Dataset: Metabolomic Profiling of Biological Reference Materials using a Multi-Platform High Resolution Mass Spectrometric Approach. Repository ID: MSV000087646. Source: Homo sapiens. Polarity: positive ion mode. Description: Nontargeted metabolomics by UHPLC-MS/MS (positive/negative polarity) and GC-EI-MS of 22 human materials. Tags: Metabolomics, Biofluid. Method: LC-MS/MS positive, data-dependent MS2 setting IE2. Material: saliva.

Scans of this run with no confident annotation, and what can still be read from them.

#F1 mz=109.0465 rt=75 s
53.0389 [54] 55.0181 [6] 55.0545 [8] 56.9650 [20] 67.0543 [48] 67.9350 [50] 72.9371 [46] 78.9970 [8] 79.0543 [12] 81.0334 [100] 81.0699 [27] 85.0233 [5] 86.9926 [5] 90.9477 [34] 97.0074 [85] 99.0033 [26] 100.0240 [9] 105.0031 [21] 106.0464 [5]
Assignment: Unknown.

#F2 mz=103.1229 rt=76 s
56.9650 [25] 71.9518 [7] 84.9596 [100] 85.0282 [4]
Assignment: Ion C5H15N2+, likely [M+H]+ of C5H14N2; structure open. Some main peaks are unassigned, so the spectrum may be mixed.

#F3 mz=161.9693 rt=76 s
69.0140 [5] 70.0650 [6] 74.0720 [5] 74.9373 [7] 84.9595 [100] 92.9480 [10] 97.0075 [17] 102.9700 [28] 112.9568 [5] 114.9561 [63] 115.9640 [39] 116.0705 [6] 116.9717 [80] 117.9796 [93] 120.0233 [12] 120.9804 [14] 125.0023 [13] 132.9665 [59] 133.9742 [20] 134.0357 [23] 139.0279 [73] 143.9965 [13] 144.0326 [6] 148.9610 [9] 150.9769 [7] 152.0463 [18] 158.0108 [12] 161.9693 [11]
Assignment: Likely inorganic or metal-containing ion.

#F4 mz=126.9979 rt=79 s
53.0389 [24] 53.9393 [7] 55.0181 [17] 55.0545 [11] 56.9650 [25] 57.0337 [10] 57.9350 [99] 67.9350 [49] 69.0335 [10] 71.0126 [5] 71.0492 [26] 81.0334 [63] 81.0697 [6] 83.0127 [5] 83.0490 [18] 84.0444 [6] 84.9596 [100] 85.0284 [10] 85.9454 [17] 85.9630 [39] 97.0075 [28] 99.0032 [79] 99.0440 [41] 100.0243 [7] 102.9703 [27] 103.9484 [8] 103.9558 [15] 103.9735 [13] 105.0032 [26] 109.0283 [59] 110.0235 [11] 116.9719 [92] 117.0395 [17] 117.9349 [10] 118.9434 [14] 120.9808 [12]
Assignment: Mass differences fit CO to 99.0032.

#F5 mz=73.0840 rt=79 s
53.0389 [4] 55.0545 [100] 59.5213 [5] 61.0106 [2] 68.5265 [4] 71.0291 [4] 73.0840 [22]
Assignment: The ion is C4H10N+. What was isolated is the M+1 isotope of that ion.

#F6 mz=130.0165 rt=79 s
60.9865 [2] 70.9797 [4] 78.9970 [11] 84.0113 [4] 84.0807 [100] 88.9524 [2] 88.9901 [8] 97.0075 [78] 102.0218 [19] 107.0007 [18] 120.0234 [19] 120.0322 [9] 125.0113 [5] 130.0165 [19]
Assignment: Mass differences fit CO to 102.0218.

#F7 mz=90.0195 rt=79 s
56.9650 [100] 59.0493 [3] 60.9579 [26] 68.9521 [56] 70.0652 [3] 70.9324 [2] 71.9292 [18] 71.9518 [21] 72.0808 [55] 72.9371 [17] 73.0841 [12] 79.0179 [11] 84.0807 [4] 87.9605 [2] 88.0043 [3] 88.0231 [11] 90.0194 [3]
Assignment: Likely inorganic or metal-containing ion.

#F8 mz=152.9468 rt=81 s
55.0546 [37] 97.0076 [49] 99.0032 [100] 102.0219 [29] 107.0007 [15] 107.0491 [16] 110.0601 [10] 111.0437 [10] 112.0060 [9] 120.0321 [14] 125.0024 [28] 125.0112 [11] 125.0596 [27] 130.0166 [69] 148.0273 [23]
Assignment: No confident match or formula.

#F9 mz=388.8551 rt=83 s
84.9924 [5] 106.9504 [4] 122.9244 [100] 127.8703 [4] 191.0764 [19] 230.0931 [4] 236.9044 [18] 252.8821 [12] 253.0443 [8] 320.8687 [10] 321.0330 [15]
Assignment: Likely inorganic or metal-containing ion.

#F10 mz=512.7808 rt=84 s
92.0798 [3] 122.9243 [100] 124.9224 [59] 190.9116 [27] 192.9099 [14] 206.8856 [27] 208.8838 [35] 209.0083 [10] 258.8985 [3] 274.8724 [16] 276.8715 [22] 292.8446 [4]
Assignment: Likely inorganic or metal-containing ion.

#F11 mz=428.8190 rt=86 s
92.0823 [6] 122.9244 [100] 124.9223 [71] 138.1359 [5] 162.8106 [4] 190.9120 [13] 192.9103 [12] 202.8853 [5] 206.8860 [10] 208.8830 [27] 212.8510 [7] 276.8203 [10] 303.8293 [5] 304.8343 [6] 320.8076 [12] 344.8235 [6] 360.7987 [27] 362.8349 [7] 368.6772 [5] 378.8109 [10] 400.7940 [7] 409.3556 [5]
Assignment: Likely inorganic or metal-containing ion.

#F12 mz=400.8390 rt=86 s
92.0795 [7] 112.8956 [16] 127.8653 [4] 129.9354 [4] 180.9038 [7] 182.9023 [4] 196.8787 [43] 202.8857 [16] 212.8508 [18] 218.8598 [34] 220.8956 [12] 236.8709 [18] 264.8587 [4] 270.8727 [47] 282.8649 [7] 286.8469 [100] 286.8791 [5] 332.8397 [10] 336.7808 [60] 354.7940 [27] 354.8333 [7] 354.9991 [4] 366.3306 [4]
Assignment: Likely inorganic or metal-containing ion.

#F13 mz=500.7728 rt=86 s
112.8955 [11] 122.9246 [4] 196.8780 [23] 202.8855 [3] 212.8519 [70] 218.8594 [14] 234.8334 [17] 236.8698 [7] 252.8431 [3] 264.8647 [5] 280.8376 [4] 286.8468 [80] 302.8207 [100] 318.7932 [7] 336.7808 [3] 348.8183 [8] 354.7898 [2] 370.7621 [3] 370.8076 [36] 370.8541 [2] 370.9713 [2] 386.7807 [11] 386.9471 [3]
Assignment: Likely inorganic or metal-containing ion.

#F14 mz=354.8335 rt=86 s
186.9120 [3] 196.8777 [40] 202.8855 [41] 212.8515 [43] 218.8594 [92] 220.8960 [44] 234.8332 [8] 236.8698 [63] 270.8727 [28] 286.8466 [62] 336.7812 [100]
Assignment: Likely inorganic or metal-containing ion.

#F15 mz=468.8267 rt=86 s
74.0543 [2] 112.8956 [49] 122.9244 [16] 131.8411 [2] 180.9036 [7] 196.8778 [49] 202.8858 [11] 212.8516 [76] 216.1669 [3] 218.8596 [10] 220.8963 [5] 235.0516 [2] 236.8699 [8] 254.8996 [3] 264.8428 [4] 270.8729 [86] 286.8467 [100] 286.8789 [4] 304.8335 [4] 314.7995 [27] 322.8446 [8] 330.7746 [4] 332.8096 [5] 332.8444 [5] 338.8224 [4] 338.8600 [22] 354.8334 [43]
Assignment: Likely inorganic or metal-containing ion.

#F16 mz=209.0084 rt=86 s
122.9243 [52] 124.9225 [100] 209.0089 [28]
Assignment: Likely inorganic or metal-containing ion.
